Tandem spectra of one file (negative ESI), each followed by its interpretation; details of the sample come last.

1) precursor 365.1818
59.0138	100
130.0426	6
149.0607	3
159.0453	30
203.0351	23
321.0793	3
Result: Formula candidates: C16H29O9- (score 0.79, explains 60%). If C16H29O9-: fragment formulas: 159.0453 C10H7O2-, 59.0138 C2H3O2-. Collision energy 27.5.

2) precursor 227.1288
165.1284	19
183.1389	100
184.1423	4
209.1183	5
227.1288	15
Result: Tentatively the lipid FA 12:2;O2 (C12H20O4, [M-H]-). Collision energy 27.5.
Peak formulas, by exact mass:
- 165.1284 C11H17O- (loss of CH2O3)
- 183.1389 C11H19O2- (loss of CO2)
- 209.1183 C12H17O3- (loss of H2O)
- 227.1288 precursor

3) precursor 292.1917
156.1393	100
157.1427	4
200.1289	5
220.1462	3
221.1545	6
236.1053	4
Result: [M-H]- of C17H27NO3, probably Nonivamide, CCCCCCCCC(=O)NCc1ccc(O)c(OC)c1. Likely class: Phenols. Collision energy 27.5.
Possible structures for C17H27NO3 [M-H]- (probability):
- Nonivamide, CCCCCCCCC(=O)NCc1ccc(O)c(OC)c1, p=74%
- Nordihydrocapsaicin, COc1cc(CNC(=O)CCCCCC(C)C)ccc1O, p=16%
- other, p=10%
Peak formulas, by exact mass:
- 156.1393 C9H18NO-
- 200.1289 C10H18NO3- (loss of C7H8)
- 221.1545 C14H21O2- (loss of C3H5NO)

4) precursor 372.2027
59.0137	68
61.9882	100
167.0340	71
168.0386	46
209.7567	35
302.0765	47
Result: Ion formula C18H30NO7-; adduct and structure open. Collision energy 27.5.

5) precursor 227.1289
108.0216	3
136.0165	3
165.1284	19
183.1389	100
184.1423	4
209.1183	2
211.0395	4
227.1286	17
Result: Tentatively the lipid FA 12:2;O2 (C12H20O4, [M-H]-). Collision energy 27.5.
Peak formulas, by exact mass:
- 165.1284 C11H17O- (loss of CH2O3)
- 183.1389 C11H19O2- (loss of CO2)
- 227.1286 precursor

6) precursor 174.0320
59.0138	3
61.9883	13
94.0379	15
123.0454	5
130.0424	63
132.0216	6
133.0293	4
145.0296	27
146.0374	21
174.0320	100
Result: Losses from the precursor: CO to 146.0374, CO2 to 130.0424. By mass alone: 123.0454 C7H7O2-. Collision energy 27.5.

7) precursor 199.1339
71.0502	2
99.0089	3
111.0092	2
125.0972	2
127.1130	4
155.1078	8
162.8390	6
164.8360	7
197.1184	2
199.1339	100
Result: Best ion formula, uncertain: C11H19O3-. Collision energy 27.5.
Peak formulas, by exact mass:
- 71.0502 C4H7O-
- 99.0089 C4H3O3-
- 125.0972 C8H13O- (loss of C3H6O2)
- 127.1130 C8H15O- (loss of C3H4O2)
- 155.1078 C9H15O2- (loss of C2H4O)
- 199.1339 precursor

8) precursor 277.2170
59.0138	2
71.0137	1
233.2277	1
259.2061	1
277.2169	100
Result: Likely formula C18H30O2 ([M-H]-, ion C18H29O2-). Likely class: Fatty Acyls. Collision energy 27.5.
Peak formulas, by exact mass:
- 59.0138 C2H3O2-
- 71.0137 C3H3O2-
- 233.2277 C17H29- (loss of CO2)
- 277.2169 precursor

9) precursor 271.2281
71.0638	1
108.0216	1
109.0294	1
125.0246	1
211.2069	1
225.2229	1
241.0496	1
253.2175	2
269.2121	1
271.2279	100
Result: Ion formula C16H31O3-; adduct and structure open. Collision energy 27.5.

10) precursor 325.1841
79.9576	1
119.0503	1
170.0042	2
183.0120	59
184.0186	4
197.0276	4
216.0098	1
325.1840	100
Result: [M-H]- of C18H30O3S; a weak lead is 4-dodecan-6-ylbenzenesulfonic acid, CCCCCCC(CCCCC)c1ccc(S(=O)(=O)O)cc1 or something close to it. Likely class: Benzene and substituted derivatives. Collision energy 27.5.
Possible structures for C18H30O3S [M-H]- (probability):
- 4-dodecan-3-ylbenzenesulfonic acid, CCCCCCCCCC(CC)c1ccc(S(=O)(=O)O)cc1, p=30%
- 4-dodecan-2-ylbenzenesulfonic acid, CCCCCCCCCCC(C)c1ccc(S(=O)(=O)O)cc1, p=9%
- 4-dodecan-6-ylbenzenesulfonic acid, CCCCCCC(CCCCC)c1ccc(S(=O)(=O)O)cc1, p=3%
- 4-(4,6,8-trimethylnonan-3-yl)benzenesulfonic acid, CCC(c1ccc(S(=O)(=O)O)cc1)C(C)CC(C)CC(C)C, p=3%
- other, p=55%
Peak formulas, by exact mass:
- 183.0120 C8H7O3S-
- 197.0276 C9H9O3S-
- 325.1840 precursor

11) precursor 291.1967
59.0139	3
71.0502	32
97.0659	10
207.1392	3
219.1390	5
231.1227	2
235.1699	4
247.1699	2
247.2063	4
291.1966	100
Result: Probably FA 18:4;O, C18H28O3, as [M-H]-. Collision energy 27.5.
Peak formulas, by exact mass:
- 59.0139 C2H3O2-
- 71.0502 C4H7O-
- 97.0659 C6H9O-
- 207.1392 C13H19O2- (loss of C5H8O)
- 219.1390 C14H19O2- (loss of C4H8O)
- 235.1699 C15H23O2- (loss of C3H4O)
- 247.1699 C16H23O2- (loss of C2H4O)
- 247.2063 C17H27O- (loss of CO2)
- 291.1966 precursor

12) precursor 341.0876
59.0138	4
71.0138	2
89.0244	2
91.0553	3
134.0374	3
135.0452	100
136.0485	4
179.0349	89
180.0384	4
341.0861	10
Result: [M-H]- of C15H18O9; probably Caffeic acid 3-glucoside, O=C(O)C=Cc1ccc(O)c(OC2OC(CO)C(O)C(O)C2O)c1 or a near isomer. Likely class: Organooxygen compounds. Collision energy 27.5.
Possible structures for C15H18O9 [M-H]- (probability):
- Glucocaffeic acid, O=C(O)C=Cc1ccc(OC2OC(CO)C(O)C(O)C2O)c(O)c1, p=10%
- Caffeic acid hexoside, O=C(C=Cc1ccc(O)c(O)c1)OC1OC(CO)C(O)C(O)C1O, p=10%
- Caffeic acid 3-glucoside, O=C(O)C=Cc1ccc(O)c(OC2OC(CO)C(O)C(O)C2O)c1, p=6%
- other, p=74%
Peak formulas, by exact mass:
- 135.0452 C8H7O2-
- 179.0349 C9H7O4-
- 341.0861 precursor

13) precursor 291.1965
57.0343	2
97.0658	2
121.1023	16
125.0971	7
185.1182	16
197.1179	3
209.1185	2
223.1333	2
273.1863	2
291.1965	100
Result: Probably FA 18:4;O, C18H28O3, as [M-H]-. Collision energy 27.5.
Peak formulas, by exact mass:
- 57.0343 C3H5O-
- 97.0658 C6H9O-
- 121.1023 C9H13-
- 125.0971 C8H13O-
- 185.1182 C10H17O3-
- 197.1179 C11H17O3- (loss of C7H10)
- 209.1185 C12H17O3- (loss of C6H10)
- 273.1863 C18H25O2- (loss of H2O)
- 291.1965 precursor

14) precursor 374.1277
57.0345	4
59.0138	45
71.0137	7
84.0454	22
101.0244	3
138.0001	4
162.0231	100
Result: Likely formula C16H25NO7S ([M-H]-, ion C16H24NO7S-). Likely class: Carboxylic acids and derivatives. Collision energy 27.5.
Peak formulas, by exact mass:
- 59.0138 C2H3O2-
- 71.0137 C3H3O2-
- 84.0454 C4H6NO-
- 162.0231 C5H8NO3S-

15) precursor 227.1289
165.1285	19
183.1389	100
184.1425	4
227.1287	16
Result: Tentatively the lipid FA 12:2;O2 (C12H20O4, [M-H]-). Collision energy 27.5.
Peak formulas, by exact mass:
- 165.1285 C11H17O- (loss of CH2O3)
- 183.1389 C11H19O2- (loss of CO2)
- 227.1287 precursor

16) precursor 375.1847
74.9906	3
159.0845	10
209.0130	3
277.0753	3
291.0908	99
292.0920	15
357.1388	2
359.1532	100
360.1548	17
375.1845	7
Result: Formula candidates: C20H28N2O3P- (score 0.49, explains 55%); C21H28ClN2O2- (score 0.13, explains 55%). Collision energy 27.5.

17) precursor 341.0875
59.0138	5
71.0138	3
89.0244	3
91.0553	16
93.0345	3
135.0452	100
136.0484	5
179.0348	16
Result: [M-H]- of C15H18O9; probably Caffeic acid 3-glucoside, O=C(O)C=Cc1ccc(O)c(OC2OC(CO)C(O)C(O)C2O)c1 or a near isomer. Likely class: Organooxygen compounds. Collision energy 27.5.
Possible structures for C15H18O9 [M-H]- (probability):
- Glucocaffeic acid, O=C(O)C=Cc1ccc(OC2OC(CO)C(O)C(O)C2O)c(O)c1, p=10%
- Caffeic acid hexoside, O=C(C=Cc1ccc(O)c(O)c1)OC1OC(CO)C(O)C(O)C1O, p=10%
- Caffeic acid 3-glucoside, O=C(O)C=Cc1ccc(O)c(OC2OC(CO)C(O)C(O)C2O)c1, p=6%
- other, p=74%
Peak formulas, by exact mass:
- 59.0138 C2H3O2-
- 91.0553 C7H7-
- 135.0452 C8H7O2-
- 179.0348 C9H7O4-

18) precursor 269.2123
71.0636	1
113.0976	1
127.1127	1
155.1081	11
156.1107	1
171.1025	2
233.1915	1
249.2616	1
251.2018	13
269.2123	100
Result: Probably FA 16:1;O, C16H30O3, as [M-H]-. Collision energy 27.5.
Peak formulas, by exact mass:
- 113.0976 C7H13O-
- 127.1127 C8H15O-
- 155.1081 C9H15O2-
- 171.1025 C9H15O3- (loss of C7H14)
- 233.1915 C16H25O- (loss of 2 H2O)
- 251.2018 C16H27O2- (loss of H2O)
- 269.2123 precursor

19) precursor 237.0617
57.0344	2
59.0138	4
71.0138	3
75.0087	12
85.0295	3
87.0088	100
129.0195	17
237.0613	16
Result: [M-H]- of C8H14O8; best candidate, uncertain: O=C(O)C(=O)CC(O)C(O)C(O)C(O)CO. Collision energy 27.5.
Possible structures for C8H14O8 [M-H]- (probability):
- O=C(O)C(=O)CC(O)C(O)C(O)C(O)CO, p=51%
- 3-Deoxy-manno-oct-2-ulosonic acid, O=C(O)C1(O)CC(O)C(O)C(C(O)CO)O1, p=26%
- other, p=23%
Peak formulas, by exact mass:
- 59.0138 C2H3O2-
- 75.0087 C2H3O3-
- 87.0088 C3H3O3-
- 129.0195 C5H5O4-
- 237.0613 precursor

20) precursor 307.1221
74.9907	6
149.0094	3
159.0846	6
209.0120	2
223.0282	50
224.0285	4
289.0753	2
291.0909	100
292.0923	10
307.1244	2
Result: Formula candidates: C13H23O6S- (score 0.65, explains 65%); C16H20ClN2O2- (score 0.33, explains 51%). If right, neutral C13H24O6S, [M-H]-. If C13H23O6S-: peaks explained: 291.0909 C12H19O6S-, 223.0282 C7H11O6S-, 159.0846 C8H15OS-, 74.9907 C2H3OS-. Collision energy 27.5.

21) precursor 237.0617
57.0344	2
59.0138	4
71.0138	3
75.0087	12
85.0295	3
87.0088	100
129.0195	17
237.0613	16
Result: [M-H]- of C8H14O8; best candidate, uncertain: O=C(O)C(=O)CC(O)C(O)C(O)C(O)CO. Collision energy 27.5.
Possible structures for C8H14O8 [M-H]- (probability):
- O=C(O)C(=O)CC(O)C(O)C(O)C(O)CO, p=51%
- 3-Deoxy-manno-oct-2-ulosonic acid, O=C(O)C1(O)CC(O)C(O)C(C(O)CO)O1, p=26%
- other, p=23%
Peak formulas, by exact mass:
- 59.0138 C2H3O2-
- 75.0087 C2H3O3-
- 87.0088 C3H3O3-
- 129.0195 C5H5O4-
- 237.0613 precursor

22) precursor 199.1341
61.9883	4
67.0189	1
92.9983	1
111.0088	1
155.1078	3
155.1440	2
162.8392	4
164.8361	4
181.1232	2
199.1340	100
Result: Best ion formula, uncertain: C11H19O3-. Collision energy 27.5.

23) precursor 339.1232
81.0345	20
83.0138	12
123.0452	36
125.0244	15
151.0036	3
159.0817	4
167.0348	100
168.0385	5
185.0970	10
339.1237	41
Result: Best ion formula, uncertain: C20H19O5-. Collision energy 27.5.
Peak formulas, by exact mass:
- 81.0345 C5H5O-
- 83.0138 C4H3O2-
- 123.0452 C7H7O2-
- 125.0244 C6H5O3-
- 159.0817 C11H11O-
- 167.0348 C8H7O4-
- 185.0970 C13H13O-
- 339.1237 precursor

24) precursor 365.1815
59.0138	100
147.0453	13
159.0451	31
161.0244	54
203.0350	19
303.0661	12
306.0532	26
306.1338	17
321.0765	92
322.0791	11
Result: Best ion formula, uncertain: C16H29O9-. Collision energy 27.5.
Peak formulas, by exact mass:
- 59.0138 C2H3O2-
- 147.0453 C9H7O2-
- 159.0451 C10H7O2-
- 161.0244 C9H5O3-

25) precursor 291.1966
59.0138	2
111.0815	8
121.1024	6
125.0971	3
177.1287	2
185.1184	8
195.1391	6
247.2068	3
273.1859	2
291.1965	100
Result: Probably FA 18:4;O, C18H28O3, as [M-H]-. Collision energy 27.5.
Peak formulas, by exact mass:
- 59.0138 C2H3O2-
- 111.0815 C7H11O-
- 121.1024 C9H13-
- 125.0971 C8H13O-
- 177.1287 C12H17O-
- 185.1184 C10H17O3-
- 195.1391 C12H19O2- (loss of C6H8O)
- 247.2068 C17H27O- (loss of CO2)
- 273.1859 C18H25O2- (loss of H2O)
- 291.1965 precursor

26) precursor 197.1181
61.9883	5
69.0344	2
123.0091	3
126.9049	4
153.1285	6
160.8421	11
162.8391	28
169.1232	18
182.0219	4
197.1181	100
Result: Ion formula C11H17O3-; adduct and structure open. Collision energy 27.5.

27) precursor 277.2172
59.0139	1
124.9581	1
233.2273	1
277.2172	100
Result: Tentatively the lipid FA 18:3 (C18H30O2, [M-H]-). Collision energy 27.5.
Peak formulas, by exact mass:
- 59.0139 C2H3O2-
- 233.2273 C17H29- (loss of CO2)
- 277.2172 precursor

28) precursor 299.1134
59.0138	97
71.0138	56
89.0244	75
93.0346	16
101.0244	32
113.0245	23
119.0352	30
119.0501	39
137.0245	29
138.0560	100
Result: Ion formula C14H19O7-; adduct and structure open. Likely class: Organooxygen compounds. Collision energy 27.5.
Peak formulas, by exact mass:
- 59.0138 C2H3O2-
- 71.0138 C3H3O2-
- 89.0244 C3H5O3-
- 93.0346 C6H5O-
- 101.0244 C4H5O3-
- 113.0245 C5H5O3-
- 119.0352 C4H7O4-
- 119.0501 C8H7O-
- 137.0245 C7H5O3-

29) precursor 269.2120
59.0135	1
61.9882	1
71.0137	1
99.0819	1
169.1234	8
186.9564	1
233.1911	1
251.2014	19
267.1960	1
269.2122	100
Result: Probably FA 16:1;O, C16H30O3, as [M-H]-. Collision energy 27.5.
Peak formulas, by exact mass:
- 59.0135 C2H3O2-
- 71.0137 C3H3O2-
- 99.0819 C6H11O-
- 169.1234 C10H17O2-
- 233.1911 C16H25O- (loss of 2 H2O)
- 251.2014 C16H27O2- (loss of H2O)
- 269.2122 precursor

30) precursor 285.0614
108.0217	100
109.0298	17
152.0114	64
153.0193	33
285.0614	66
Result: [M-H]- of C12H14O8; a weak lead is O=C(O)c1cc(OC2OCC(O)C(O)C2O)ccc1O or something close to it. Likely class: Organooxygen compounds. Collision energy 27.5.
Possible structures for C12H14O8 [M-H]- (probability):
- O=C(O)c1cc(OC2OCC(O)C(O)C2O)ccc1O, p=41%
- 2,3-dihydroxybenzoic acid, O=C(O)c1cccc(OC2OCC(O)C(O)C2O)c1O, p=4%
- other, p=55%
Peak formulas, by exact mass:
- 108.0217 C6H4O2-•
- 109.0298 C6H5O2-
- 152.0114 C7H4O4-•
- 153.0193 C7H5O4-
- 285.0614 precursor

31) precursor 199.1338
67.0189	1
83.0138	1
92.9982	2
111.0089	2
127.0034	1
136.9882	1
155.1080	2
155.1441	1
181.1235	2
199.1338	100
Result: Ion formula C11H19O3-; adduct and structure open. Collision energy 27.5.

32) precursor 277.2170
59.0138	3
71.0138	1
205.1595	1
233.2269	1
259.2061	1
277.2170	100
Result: Likely formula C18H30O2 ([M-H]-, ion C18H29O2-). Likely class: Fatty Acyls. Collision energy 27.5.
Peak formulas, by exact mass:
- 59.0138 C2H3O2-
- 71.0138 C3H3O2-
- 205.1595 C14H21O- (loss of C4H8O)
- 277.2170 precursor

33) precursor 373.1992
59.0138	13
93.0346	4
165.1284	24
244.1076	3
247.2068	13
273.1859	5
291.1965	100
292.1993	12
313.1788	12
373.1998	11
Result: Losses from the precursor: C2H4O2 to 313.1788. By mass alone: 165.1284 C11H17O-, 59.0138 C2H3O2-. Collision energy 27.5.

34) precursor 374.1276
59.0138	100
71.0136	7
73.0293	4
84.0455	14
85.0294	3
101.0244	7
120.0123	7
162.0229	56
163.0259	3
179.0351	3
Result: Likely formula C16H25NO7S ([M-H]-, ion C16H24NO7S-). Likely class: Carboxylic acids and derivatives. Collision energy 27.5.
Peak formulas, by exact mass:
- 59.0138 C2H3O2-
- 71.0136 C3H3O2-
- 73.0293 C3H5O2-
- 84.0455 C4H6NO-
- 101.0244 C4H5O3-
- 120.0123 C3H6NO2S-
- 162.0229 C5H8NO3S-

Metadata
Study organism: Ficus carica
Instrument: Q Exactive
Project: Reference metabolome of Ficus carica, several tissues, redundant spectra removed
